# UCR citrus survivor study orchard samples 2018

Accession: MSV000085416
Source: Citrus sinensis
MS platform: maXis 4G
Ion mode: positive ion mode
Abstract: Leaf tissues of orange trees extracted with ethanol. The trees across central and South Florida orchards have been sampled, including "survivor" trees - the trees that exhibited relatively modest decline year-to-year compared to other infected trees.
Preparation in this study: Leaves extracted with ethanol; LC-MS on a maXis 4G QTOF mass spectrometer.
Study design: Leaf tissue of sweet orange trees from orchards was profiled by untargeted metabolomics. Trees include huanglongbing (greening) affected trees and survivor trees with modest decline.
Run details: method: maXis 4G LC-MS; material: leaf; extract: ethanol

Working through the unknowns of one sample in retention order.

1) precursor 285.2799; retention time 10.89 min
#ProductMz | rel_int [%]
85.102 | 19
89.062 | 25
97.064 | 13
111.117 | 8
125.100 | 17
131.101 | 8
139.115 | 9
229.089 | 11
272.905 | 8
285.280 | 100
The ion is C18H37O2+. This scan alone may not settle the call.

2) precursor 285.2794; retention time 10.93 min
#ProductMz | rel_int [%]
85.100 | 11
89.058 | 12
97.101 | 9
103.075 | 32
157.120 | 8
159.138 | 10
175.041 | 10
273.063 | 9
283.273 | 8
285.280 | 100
The ion is C18H37O2+.

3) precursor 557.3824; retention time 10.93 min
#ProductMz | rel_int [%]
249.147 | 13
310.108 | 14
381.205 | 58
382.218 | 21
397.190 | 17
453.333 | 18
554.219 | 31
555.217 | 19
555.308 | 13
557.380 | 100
Tentative composition C34H53O6+. This scan alone may not settle the call. Much of the strong signal is not assigned to this ion.

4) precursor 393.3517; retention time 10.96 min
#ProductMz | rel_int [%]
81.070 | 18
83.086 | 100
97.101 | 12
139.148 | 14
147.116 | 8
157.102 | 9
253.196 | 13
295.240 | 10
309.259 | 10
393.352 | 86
Tentative composition C29H45+. This ion alone may not settle the call. (p = 0.75).
Fragment ions: 393.352 precursor | 157.102 C12H13+ | 147.116 C11H15+ | 139.148 C10H19+ | 97.101 C7H13+ | 83.086 C6H11+ | 81.070 C6H9+

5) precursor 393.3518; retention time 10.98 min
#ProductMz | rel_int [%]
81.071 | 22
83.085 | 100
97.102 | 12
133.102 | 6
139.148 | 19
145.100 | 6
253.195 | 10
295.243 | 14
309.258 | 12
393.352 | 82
Tentative composition C29H45+. (p = 0.83).
Ranked candidates: 7alpha-Hydroxystigmasterol, CCC(C=CC(C)C1CCC2C3C(O)C=C4CC(O)CCC4(C)C3CCC12C)C(C)C as [M+H-2H2O]+: 8% | CCC(C=CC(C)C1CCC2C3C=CC4=CC=CCC4(C)C3CCC12C)C(C)C as [M+H]+: 5% | CCC(C=CC(C)C1CCC2C3CC=C4CC(O)CC(O)C4(C)C3CCC12C)C(C)C as [M+H-2H2O]+: 5% | none of these: 82%
Fragment ions: 393.352 precursor | 309.258 C23H33+ (loss of C6H12) | 295.243 C22H31+ (loss of C7H14) | 253.195 C19H25+ | 139.148 C10H19+ | 133.102 C10H13+ | 83.085 C6H11+ | 81.071 C6H9+

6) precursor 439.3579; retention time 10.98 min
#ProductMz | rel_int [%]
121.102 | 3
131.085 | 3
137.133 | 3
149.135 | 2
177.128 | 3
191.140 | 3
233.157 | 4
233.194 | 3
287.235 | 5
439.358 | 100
The ion is C30H47O2+.

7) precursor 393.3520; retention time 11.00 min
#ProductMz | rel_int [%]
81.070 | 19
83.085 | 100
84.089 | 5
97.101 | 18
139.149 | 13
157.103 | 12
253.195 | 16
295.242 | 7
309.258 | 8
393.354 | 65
Tentative formulas, best first: C29H45+ (score 0.85, explains 70%). If C29H45+: fragments: 309.258 C23H33+, 295.242 C22H31+, 253.195 C19H25+, 139.149 C10H19+, 97.101 C7H13+, 83.085 C6H11+, 81.070 C6H9+.

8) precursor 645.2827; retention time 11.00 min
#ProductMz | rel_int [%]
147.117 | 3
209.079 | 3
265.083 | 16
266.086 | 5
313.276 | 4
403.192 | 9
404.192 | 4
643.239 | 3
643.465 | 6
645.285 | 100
Ion C39H42NaO7+, likely [M+Na]+ of C39H42O7; structure open. This scan alone may not settle the call. (p = 0.87).
Fragment ions: 645.285 precursor | 403.192 C26H27O4+ | 265.083 C15H14NaO3+ | 209.079 C9H14NaO4+ | 147.117 C11H15+
